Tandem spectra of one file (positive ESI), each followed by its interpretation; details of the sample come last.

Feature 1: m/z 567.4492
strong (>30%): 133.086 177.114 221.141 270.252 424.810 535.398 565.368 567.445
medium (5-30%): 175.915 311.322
Tentative composition C30H63O9+. This scan alone may not settle the call. Some main peaks are unassigned, so the spectrum may be mixed. Eluted at 451 s.

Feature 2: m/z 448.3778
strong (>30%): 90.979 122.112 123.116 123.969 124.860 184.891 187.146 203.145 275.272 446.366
Tentative composition C28H50NO3+. Some main peaks are unassigned, so the spectrum may be mixed. Eluted at 496 s.

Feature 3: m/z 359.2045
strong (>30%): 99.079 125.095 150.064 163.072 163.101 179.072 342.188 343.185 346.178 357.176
Not annotated. Eluted at 278 s.

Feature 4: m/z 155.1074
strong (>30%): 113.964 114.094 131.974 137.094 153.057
Tentative composition C9H15O2+. May be an in-source fragment. Some main peaks are unassigned, so the spectrum may be mixed. Eluted at 127 s.

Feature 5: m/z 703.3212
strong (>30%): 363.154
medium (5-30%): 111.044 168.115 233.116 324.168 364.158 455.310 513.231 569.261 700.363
No confident match or formula. Eluted at 327 s.

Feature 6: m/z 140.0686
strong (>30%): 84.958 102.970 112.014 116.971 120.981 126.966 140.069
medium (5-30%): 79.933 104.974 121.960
Tentative composition C5H11NNaO2+. This ion alone may not settle the call. Some main peaks are unassigned, so the spectrum may be mixed. Eluted at 597 s.

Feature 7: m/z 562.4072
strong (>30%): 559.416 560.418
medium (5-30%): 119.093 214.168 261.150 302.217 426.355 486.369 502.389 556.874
Precursor loses C2H4O2 to 502.389. Eluted at 471 s.

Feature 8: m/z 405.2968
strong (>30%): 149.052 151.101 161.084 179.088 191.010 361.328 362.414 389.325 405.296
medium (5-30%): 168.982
Tentative composition C23H42NaO4+. This ion alone may not settle the call. Some main peaks are unassigned, so the spectrum may be mixed. Eluted at 508 s.

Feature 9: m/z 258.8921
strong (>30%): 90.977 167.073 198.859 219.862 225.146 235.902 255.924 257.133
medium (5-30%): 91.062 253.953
Likely inorganic or metal-containing ion. This scan alone may not settle the call. Confidence 0.75. Eluted at 586 s.

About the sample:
Organism: Homo sapiens
MS platform: maXis
Time: week 5.5
Material: skin swab, Foot
Clinical group: healthy
Treatment: common beauty products applied
Method: C18 positive ESI, maXis Q-TOF
Title: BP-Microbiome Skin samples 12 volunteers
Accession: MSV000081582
